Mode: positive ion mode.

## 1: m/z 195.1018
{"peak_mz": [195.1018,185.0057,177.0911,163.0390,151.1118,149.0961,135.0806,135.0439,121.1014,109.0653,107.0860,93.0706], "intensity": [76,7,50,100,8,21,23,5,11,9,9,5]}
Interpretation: Ion C11H15O3+, likely [M+H]+ of C11H14O3; structure open. Estimated probability 0.86. RT 108 s.
Fragment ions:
195.1018 = C11H15O3+ (precursor)
177.0911 = C11H13O2+
151.1118 = C10H15O+
149.0961 = C10H13O+
135.0806 = C9H11O+
135.0439 = C8H7O2+
121.1014 = C9H13+
109.0653 = C7H9O+
107.0860 = C8H11+
93.0706 = C7H9+

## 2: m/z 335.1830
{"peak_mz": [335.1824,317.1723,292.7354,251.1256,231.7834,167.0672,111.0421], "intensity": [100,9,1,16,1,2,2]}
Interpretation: Tentative composition C17H28NaO5+. Estimated probability 0.79. RT 101 s.
Fragment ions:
335.1824 = C17H28NaO5+ (precursor)
317.1723 = C17H26NaO4+
251.1256 = C12H20NaO4+
111.0421 = C4H8NaO2+

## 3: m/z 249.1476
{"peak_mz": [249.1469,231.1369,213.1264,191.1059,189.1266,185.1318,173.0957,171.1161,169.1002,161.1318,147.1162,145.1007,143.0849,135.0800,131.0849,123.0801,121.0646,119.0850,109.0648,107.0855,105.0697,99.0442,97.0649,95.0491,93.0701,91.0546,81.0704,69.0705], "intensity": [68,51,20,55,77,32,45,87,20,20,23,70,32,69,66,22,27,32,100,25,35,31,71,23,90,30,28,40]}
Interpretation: Neutral losses: H2O to 231.1369, 2 H2O to 213.1264, C2H4O2 to 189.1266, CH2O2 + H2O to 185.1318. By mass alone: 145.1007 C11H13+, 119.0850 C9H11+, 107.0855 C8H11+, 105.0697 C8H9+, 93.0701 C7H9+, 91.0546 C7H7+, 81.0704 C6H9+, 69.0705 C5H9+. No formula scored well. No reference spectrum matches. RT 130 s.

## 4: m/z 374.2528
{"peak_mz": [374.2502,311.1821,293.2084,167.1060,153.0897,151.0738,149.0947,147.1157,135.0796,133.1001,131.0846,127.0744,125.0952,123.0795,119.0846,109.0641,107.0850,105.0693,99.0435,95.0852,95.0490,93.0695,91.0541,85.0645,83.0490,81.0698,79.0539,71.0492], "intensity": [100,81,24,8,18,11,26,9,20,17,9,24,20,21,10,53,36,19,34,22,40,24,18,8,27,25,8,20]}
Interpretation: By mass alone: 107.0850 C8H11+, 105.0693 C8H9+, 95.0852 C7H11+, 93.0695 C7H9+, 91.0541 C7H7+, 81.0698 C6H9+, 79.0539 C6H7+. No formula scored well. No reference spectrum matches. RT 116 s.

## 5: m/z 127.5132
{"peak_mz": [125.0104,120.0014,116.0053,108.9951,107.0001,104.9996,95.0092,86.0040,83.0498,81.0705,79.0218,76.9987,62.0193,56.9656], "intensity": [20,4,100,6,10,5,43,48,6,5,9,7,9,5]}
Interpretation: No formula scored well. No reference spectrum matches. RT 102 s.

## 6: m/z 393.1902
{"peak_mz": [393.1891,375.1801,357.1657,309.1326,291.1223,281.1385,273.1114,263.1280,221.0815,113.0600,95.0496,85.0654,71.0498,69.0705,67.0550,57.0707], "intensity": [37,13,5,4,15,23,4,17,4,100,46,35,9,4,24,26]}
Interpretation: Ion C21H29O7+, likely [M+H]+ of C21H28O7; structure open. Estimated probability 0.84. RT 94 s.
Fragment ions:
393.1891 = C21H29O7+ (precursor)
375.1801 = C21H27O6+
309.1326 = C16H21O6+
291.1223 = C16H19O5+
281.1385 = C15H21O5+
273.1114 = C16H17O4+
263.1280 = C15H19O4+
221.0815 = C12H13O4+
113.0600 = C6H9O2+
95.0496 = C6H7O+
85.0654 = C5H9O+
71.0498 = C4H7O+
69.0705 = C5H9+
67.0550 = C5H7+
57.0707 = C4H9+

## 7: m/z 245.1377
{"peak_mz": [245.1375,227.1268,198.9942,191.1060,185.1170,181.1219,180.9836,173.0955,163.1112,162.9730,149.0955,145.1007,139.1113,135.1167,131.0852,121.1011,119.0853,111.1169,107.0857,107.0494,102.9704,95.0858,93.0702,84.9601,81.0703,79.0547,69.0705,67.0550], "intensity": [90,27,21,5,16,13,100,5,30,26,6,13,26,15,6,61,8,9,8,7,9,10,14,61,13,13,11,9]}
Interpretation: Ion formula C12H21O5+; adduct and structure open. This ion alone may not settle the call. RT 116 s.

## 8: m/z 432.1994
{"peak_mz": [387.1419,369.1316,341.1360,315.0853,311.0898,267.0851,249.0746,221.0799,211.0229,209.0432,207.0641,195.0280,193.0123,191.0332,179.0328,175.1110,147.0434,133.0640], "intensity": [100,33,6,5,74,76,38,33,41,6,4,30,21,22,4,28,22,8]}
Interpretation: Tentative composition C21H31NNaO7+. This ion alone may not settle the call. Estimated probability 0.87. RT 119 s.
Fragment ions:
387.1419 = C19H24NaO7+
341.1360 = C18H22NaO5+
315.0853 = C15H16NaO6+
267.0851 = C11H16NaO6+
249.0746 = C11H14NaO5+
221.0799 = C10H14NaO4+
211.0229 = C7H8NaO6+
209.0432 = C8H10NaO5+
207.0641 = C9H12NaO4+
195.0280 = C7H8NaO5+
193.0123 = C7H6NaO5+
179.0328 = C7H8NaO4+

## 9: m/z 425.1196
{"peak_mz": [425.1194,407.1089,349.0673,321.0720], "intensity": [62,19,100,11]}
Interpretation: Neutral losses: H2O to 407.1089. Candidate ion formulas, none certain: C18H21N2O10+ (86% of fragment height); C24H19F2O5+ (86% of fragment height). If right, neutral C18H20N2O10, [M+H]+. Under C18H21N2O10+: assigned ions: 407.1089 C18H19N2O9+, 349.0673 C15H13N2O8+, 321.0720 C14H13N2O7+. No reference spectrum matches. RT 133 s.

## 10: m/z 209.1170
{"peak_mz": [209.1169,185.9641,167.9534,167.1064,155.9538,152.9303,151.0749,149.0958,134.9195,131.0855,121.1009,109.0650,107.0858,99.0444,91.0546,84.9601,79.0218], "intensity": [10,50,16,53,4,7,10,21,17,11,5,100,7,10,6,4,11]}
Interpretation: Ion C12H17O3+, likely [M+H]+ of C12H16O3; structure open. Estimated probability 0.74. RT 78 s.
Fragment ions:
209.1169 = C12H17O3+ (precursor)
167.1064 = C10H15O2+
151.0749 = C9H11O2+
149.0958 = C10H13O+
131.0855 = C10H11+
121.1009 = C9H13+
109.0650 = C7H9O+
107.0858 = C8H11+
99.0444 = C5H7O2+
91.0546 = C7H7+

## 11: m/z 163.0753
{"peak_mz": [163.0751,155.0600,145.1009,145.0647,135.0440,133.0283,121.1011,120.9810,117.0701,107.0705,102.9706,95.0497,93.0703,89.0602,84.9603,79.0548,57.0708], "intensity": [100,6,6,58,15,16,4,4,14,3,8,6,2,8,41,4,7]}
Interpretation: Ion C10H11O2+, likely [M+H]+ of C10H10O2; structure open. Estimated probability 0.82. RT 110 s.
Fragment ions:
163.0751 = C10H11O2+ (precursor)
145.0647 = C10H9O+
135.0440 = C8H7O2+
133.0283 = C8H5O2+
117.0701 = C9H9+
95.0497 = C6H7O+
93.0703 = C7H9+
79.0548 = C6H7+

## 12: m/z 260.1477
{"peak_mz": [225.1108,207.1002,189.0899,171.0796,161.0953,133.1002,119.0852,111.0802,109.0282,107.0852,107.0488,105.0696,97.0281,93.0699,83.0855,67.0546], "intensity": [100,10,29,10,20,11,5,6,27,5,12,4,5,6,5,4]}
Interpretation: Ion C12H22NO5+, likely [M+NH4]+ of C12H18O5; structure open. RT 123 s.

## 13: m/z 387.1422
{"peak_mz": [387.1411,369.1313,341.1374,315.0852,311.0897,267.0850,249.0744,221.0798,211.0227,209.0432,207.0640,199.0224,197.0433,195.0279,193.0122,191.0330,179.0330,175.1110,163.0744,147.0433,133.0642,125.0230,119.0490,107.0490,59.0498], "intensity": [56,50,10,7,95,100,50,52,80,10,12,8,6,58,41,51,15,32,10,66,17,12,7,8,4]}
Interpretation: Neutral losses: H2O to 369.1313, CH2O2 to 341.1374. No formula scored well. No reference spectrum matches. RT 119 s.

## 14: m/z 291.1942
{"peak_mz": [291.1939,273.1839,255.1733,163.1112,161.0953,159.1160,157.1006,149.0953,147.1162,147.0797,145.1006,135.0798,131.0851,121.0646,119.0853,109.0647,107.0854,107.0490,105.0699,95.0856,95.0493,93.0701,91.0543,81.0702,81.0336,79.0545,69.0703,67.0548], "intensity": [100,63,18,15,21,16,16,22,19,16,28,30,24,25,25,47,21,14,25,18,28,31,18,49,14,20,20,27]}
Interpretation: Neutral losses: H2O to 273.1839, 2 H2O to 255.1733. By mass alone: 131.0851 C10H11+, 119.0853 C9H11+, 107.0854 C8H11+, 105.0699 C8H9+, 95.0856 C7H11+, 93.0701 C7H9+, 91.0543 C7H7+, 81.0702 C6H9+, 79.0545 C6H7+, 69.0703 C5H9+, 67.0548 C5H7+. No formula scored well. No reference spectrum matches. RT 124 s.

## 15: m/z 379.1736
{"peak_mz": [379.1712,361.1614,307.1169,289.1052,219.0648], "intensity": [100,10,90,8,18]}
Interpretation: No formula scored well. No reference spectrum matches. RT 118 s.

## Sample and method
Sample origin: Mallotus paniculatus
Acquired on: Q Exactive
Run details: method: Q Exactive, reverse phase C18, ESI positive; material: leaves; extract: ethyl acetate (100%)
Dataset: sdiv ecometabolomics toydataset
